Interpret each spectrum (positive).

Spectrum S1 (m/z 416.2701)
363.2213 100 C21H31O5+ loss of 2 H2O + NH3
299.2046 47
281.1926 30 C20H25O+
345.2099 21 C21H29O4+ loss of H9NO3
253.1981 18 C19H25+
223.1500 15 C17H19+
287.1666 14 C18H23O3+
263.1826 12 C13H27O5+
93.0713 12 C7H9+
269.1580 11 C11H25O7+
Result: C21H38NO7+; most likely C21H34O7 as [M+NH4]+. No structure assigned. It comes off at 5.0 min.

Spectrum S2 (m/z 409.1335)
107.0505 100 C7H7O+
363.1267 66 C22H19O5+ loss of CH2O2
269.0835 21 C16H13O4+
257.0837 20 C15H13O4+
285.0804 16
391.1226 13 C23H19O6+ loss of H2O
256.0757 12
179.0364 12
229.0889 12 C14H13O3+
303.0897 10 C16H15O6+
Result: C23H21O7+; most likely C23H20O7 as [M+H]+. No structure assigned. A better scan would help confirm this. It comes off at 5.2 min.

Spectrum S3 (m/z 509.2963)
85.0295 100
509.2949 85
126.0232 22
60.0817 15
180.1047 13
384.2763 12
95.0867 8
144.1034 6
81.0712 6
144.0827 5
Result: By mass alone: 95.0867 C7H11+, 85.0295 C4H5O2+, 81.0712 C6H9+, 60.0817 C3H10N+. Possible markers: 85.0295 (the acylcarnitine marker). It comes off at 5.0 min.

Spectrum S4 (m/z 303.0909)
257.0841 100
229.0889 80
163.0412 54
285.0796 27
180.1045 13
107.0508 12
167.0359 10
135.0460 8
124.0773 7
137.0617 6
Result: Tentative formulas, best first: C13H19O6S+, score 0.36. Losses from the precursor: H2O to 285.0796, CH2O2 to 257.0841, C2H2O3 to 229.0889. It comes off at 4.6 min.

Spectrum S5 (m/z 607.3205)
482.2342 100
285.1268 78
358.1567 32 C22H20N3O2+
239.1202 10 C15H15N2O+
225.1052 7 C14H13N2O+
464.2234 6
504.1231 6
607.3116 5 C33H43N4O7+ (precursor)
341.1523 5
278.1102 5
Result: Tentative composition C33H43N4O7+. A better scan would help confirm this. It comes off at 5.1 min.

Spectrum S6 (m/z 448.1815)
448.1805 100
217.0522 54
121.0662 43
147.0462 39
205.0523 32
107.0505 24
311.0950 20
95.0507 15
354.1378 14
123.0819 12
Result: Tentative formulas, best first: C23H30NO6S+, score 0.28. It comes off at 5.2 min.

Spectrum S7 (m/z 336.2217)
85.0295 100 C4H5O2+
336.2211 46 C19H30NO4+ (precursor)
147.1187 10 C11H15+
105.0712 9 C8H9+
166.0884 8 C9H12NO2+
277.1466 7 C16H21O4+ loss of C3H9N
93.0710 6 C7H9+
91.0554 6 C7H7+
97.0660 5 C6H9O+
157.0509 5 C7H9O4+
Result: Tentative composition C19H30NO4+. A better scan would help confirm this. It comes off at 5.2 min.

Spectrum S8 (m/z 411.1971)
177.0569 100
147.0460 59 C9H7O2+
145.0304 54 C9H5O2+
235.1471 30
265.1577 22
117.0350 19 C8H5O+
119.0508 10 C8H7O+
411.1982 8
149.0615 6 C9H9O2+
89.0396 5 C7H5+
Result: Tentative composition C23H27N2O5+. A better scan would help confirm this. It comes off at 4.8 min.
Chance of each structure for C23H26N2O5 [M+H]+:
  COc1cc(C=CC(=O)NCCCCNC(=O)C=Cc2ccc(O)cc2)ccc1O 10%
  Coumaroyl feruloylputrescine, COc1cc(C=CC(=O)N(CCCCN)C(=O)C=Cc2ccc(O)cc2)ccc1O 5%
  something else 85%

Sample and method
Sample origin: Mus musculus
Instrument: Q Exactive
Project: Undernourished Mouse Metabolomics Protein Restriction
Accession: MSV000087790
